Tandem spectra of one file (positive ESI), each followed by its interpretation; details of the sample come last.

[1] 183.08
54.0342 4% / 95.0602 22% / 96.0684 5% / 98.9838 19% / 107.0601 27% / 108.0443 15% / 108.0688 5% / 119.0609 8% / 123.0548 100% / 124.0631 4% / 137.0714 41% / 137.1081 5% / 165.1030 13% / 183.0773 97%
No confident formula. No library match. It comes off at 434 s.

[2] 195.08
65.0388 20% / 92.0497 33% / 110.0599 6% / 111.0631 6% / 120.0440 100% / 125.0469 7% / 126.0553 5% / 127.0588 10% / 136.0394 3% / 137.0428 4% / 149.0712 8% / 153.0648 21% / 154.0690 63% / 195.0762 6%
Fragments with one fitting formula: 65.0388 C5H5+. No confident formula. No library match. It comes off at 432 s.

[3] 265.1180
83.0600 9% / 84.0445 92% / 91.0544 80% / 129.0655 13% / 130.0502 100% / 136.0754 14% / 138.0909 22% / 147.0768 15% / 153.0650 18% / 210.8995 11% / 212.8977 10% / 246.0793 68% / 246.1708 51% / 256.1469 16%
Fragments with one fitting formula: 147.0768 C5H11N2O3+, 136.0754 C8H10NO+, 130.0502 C5H8NO3+, 129.0655 C5H9N2O2+, 91.0544 C7H7+, 84.0445 C4H6NO+, 83.0600 C4H7N2+. No confident formula. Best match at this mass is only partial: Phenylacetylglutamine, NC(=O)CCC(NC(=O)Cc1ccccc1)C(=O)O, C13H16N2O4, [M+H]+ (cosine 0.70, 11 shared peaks). It comes off at 436 s.

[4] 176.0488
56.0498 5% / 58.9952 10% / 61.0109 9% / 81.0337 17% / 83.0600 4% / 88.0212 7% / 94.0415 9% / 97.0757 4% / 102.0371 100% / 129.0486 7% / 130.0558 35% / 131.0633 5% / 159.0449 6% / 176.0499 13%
Fragments with one fitting formula: 81.0337 C5H5O+, 56.0498 C3H6N+. No confident formula. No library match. It comes off at 435 s.

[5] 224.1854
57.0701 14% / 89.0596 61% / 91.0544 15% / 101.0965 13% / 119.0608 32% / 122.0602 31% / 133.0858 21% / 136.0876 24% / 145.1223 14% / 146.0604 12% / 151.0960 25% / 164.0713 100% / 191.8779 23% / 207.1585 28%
No confident formula. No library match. It comes off at 435 s.

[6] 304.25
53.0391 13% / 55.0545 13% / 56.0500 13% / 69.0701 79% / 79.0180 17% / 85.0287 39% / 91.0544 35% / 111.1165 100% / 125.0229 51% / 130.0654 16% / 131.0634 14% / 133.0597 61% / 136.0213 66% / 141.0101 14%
Fragments with one fitting formula: 111.1165 C8H15+, 91.0544 C7H7+, 85.0287 C4H5O2+, 79.0180 C5H3O+, 69.0701 C5H9+, 56.0500 C3H6N+, 55.0545 C4H7+, 53.0391 C4H5+. No confident formula. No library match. It comes off at 435 s.

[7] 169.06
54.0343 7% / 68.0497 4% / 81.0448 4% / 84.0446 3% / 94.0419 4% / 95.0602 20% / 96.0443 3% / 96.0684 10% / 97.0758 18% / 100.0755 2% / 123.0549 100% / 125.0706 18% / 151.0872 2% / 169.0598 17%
Fragments with one fitting formula: 125.0706 C6H9N2O+, 123.0549 C6H7N2O+, 97.0758 C5H9N2+, 95.0602 C5H7N2+, 54.0343 C3H4N+. No confident formula. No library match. It comes off at 434 s.

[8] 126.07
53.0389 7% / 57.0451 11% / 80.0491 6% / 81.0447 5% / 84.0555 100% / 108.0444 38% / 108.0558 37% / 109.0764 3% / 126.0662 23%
No confident formula. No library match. It comes off at 432 s.

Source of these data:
Source: Homo sapiens
Acquired on: Q Exactive
Clinical group: resistant hypertension patients
Smoking: NonSmoker
Extract: chloroform/methanol/water (1:3:1)
Method: pHILIC, Q Exactive, positive mode MS/MS
Material: urine
Study: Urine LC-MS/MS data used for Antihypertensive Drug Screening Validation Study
